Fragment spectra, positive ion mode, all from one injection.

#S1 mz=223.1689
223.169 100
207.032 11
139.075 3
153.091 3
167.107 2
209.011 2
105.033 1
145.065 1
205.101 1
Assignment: Likely siloxane background ion. (p = 0.95). RT = 12.0 min

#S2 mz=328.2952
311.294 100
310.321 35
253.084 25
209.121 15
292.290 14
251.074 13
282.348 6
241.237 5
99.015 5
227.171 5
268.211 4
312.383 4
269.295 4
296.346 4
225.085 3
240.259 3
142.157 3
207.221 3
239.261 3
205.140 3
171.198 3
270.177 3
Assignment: Tentative composition C18H38N3O2+. This scan alone may not settle the call. Much of the strong signal is not assigned to this ion. RT = 12.3 min

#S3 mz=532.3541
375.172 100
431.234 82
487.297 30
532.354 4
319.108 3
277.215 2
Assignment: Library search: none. Ranked ion formulas (unconfirmed): C31H51NO4P+ (score 0.81, explains 100%). The first would be C31H50NO4P as [M+H]+. Under C31H51NO4P+: main product ions: 487.297 C29H44O4P+, 431.234 C25H36O4P+, 375.172 C21H28O4P+. Precursor loses C2H7N to 487.297. RT = 12.7 min

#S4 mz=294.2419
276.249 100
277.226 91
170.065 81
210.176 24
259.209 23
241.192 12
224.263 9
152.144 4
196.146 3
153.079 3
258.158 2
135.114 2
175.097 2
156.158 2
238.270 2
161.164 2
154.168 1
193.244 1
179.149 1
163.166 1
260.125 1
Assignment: Tentative composition C18H32NO2+. This scan alone may not settle the call. Much of the strong signal is not assigned to this ion. RT = 12.4 min

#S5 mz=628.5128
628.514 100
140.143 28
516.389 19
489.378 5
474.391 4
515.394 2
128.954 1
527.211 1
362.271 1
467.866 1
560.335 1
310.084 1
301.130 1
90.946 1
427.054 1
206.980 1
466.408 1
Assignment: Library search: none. Ranked ion formulas (unconfirmed): C36H70NO7+ (score 0.63, explains 67%). Under C36H70NO7+: assigned ions: 516.389 C28H54NO7+, 515.394 C29H55O7+, 489.378 C27H53O7+, 140.143 C9H18N+. RT = 12.6 min

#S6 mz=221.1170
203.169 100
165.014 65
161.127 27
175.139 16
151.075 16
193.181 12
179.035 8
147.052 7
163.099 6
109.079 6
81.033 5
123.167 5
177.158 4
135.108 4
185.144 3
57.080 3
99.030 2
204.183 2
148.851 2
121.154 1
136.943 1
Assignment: Ion formula C13H17O3+; adduct and structure open. This scan alone may not settle the call. Much of the strong signal is not assigned to this ion. RT = 12.1 min

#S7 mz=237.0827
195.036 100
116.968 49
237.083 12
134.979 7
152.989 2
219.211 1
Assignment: Likely calcium adduct ion: CaC8H21O3S+. (p = 0.93). RT = 12.2 min

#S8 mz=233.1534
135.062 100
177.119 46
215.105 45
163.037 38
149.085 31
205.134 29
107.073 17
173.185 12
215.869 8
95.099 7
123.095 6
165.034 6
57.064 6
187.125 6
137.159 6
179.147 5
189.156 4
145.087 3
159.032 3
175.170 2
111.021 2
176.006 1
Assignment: Ion formula C15H21O2+; adduct and structure open. This scan alone may not settle the call. Much of the strong signal is not assigned to this ion. RT = 12.6 min

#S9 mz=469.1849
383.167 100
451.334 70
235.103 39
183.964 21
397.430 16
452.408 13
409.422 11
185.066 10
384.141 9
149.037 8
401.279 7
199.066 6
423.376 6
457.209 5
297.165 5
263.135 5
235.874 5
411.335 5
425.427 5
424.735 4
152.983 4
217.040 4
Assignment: Tentative composition C26H29O8+. This scan alone may not settle the call. Much of the strong signal is not assigned to this ion. RT = 12.7 min

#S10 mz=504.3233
375.172 100 C21H28O4P+
431.234 63 C25H36O4P+
487.297 16 C29H44O4P+
319.108 6 C17H20O4P+
128.954 5
206.978 2
164.921 2
Assignment: Tentative composition C29H47NO4P+. (p = 0.59). RT = 12.3 min.
Possible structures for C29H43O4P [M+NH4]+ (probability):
- CC(C)(C)c1cc2c(c(C(C)(C)C)c1)OP(=O)(O)Oc1c(cc(C(C)(C)C)cc1C(C)(C)C)C2, p=0.47
- none of these, p=0.53

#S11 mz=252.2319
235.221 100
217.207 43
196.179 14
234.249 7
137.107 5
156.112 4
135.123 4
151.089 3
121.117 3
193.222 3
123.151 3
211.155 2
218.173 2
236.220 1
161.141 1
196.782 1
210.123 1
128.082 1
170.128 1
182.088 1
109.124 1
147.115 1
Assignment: Ion formula C16H30NO+; adduct and structure open. This scan alone may not settle the call. Much of the strong signal is not assigned to this ion. RT = 12.2 min

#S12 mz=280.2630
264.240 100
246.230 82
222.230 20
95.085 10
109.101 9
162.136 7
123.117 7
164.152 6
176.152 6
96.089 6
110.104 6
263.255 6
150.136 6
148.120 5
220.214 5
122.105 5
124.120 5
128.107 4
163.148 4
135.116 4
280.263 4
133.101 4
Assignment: Ion formula C18H34NO+; adduct and structure open. This scan alone may not settle the call. Much of the strong signal is not assigned to this ion. RT = 13.0 min

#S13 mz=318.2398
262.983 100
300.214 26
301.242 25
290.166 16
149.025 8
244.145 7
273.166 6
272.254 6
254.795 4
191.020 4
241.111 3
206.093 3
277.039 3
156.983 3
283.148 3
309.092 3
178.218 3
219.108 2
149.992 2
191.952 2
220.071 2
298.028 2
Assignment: Ion formula C18H33NNaO2+; adduct and structure open. This ion alone may not settle the call. Much of the strong signal is not assigned to this ion. RT = 12.1 min

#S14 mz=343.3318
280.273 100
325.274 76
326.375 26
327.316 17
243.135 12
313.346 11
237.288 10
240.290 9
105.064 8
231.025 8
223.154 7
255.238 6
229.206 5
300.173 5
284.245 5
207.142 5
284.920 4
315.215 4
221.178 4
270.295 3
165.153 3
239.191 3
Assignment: Tentative composition C20H43N2O2+. This scan alone may not settle the call. Much of the strong signal is not assigned to this ion. RT = 12.5 min

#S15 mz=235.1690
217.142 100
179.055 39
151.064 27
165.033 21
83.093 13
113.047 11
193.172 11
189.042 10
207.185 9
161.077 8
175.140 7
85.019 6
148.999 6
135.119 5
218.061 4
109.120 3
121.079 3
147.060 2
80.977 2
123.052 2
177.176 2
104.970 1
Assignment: Ion formula C15H23O2+; adduct and structure open. This scan alone may not settle the call. Much of the strong signal is not assigned to this ion. RT = 12.9 min

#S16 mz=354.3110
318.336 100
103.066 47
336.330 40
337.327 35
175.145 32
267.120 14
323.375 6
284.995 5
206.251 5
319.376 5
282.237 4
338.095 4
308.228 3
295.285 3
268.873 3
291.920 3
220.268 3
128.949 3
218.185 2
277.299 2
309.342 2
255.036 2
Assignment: Likely siloxane background ion. This scan alone may not settle the call. (p = 0.93). RT = 12.1 min

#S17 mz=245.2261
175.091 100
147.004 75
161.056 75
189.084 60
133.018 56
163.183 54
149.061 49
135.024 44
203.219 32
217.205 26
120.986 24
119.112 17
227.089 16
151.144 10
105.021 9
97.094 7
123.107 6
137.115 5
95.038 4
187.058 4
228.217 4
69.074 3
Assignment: Ion formula C18H29+; adduct and structure open. This scan alone may not settle the call. Much of the strong signal is not assigned to this ion. RT = 12.9 min

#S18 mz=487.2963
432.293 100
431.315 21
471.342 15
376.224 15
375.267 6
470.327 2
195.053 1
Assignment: Ion formula C29H44O4P+; adduct and structure open. This scan alone may not settle the call. Much of the strong signal is not assigned to this ion. RT = 12.5 min

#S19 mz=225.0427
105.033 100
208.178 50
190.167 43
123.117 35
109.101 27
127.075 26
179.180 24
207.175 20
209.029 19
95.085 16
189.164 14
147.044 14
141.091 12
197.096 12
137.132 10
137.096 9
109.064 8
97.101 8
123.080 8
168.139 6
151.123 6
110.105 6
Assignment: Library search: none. Formula: undetermined. Small ions: 127.075 C7H11O2+. RT = 12.4 min

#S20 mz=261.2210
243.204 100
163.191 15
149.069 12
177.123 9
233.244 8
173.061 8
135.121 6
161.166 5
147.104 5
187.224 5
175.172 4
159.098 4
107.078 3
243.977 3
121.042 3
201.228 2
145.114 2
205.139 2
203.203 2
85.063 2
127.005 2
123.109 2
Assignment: Tentative composition C18H29O+. This ion alone may not settle the call. Much of the strong signal is not assigned to this ion. RT = 12.4 min

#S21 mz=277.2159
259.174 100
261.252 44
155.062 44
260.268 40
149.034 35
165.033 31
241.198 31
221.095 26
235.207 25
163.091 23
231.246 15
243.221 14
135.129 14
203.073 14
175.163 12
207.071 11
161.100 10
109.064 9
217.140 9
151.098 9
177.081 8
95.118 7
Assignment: Ion formula C18H29O2+; adduct and structure open. This scan alone may not settle the call. Much of the strong signal is not assigned to this ion. RT = 12.0 min

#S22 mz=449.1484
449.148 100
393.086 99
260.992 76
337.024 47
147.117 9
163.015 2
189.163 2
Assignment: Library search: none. Ranked ion formulas (unconfirmed): C19H31O8P2+ (score 0.45, explains 100%); C24H27NaO5P+ (score 0.12, explains 100%). Precursor loses C4H8 to 393.086. Small ions: 147.117 C11H15+. RT = 12.3 min

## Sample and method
Species: Homo sapiens
Instrument: LTQ Orbitrap Velos
Preparation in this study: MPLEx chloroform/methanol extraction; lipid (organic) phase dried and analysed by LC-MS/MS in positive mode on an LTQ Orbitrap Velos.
Treatment: MERS-CoV expressing RFP infection
Method: lipidomics, positive mode
Material: Calu-3 2B4 cells
Time: 12 hours
Title: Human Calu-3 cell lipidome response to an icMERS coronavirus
